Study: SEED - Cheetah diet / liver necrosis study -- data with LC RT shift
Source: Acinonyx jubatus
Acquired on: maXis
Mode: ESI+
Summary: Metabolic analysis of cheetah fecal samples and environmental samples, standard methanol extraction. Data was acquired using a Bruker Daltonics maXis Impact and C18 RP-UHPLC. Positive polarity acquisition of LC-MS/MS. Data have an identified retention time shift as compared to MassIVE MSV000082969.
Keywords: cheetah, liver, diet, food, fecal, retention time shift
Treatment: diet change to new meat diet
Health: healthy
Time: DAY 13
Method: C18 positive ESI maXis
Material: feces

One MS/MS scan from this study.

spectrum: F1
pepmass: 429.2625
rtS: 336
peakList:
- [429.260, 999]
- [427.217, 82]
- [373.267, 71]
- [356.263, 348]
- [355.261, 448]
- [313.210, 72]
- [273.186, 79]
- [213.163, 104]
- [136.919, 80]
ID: Ion formula probably C24H38NaO5+. This scan alone may not settle the call.
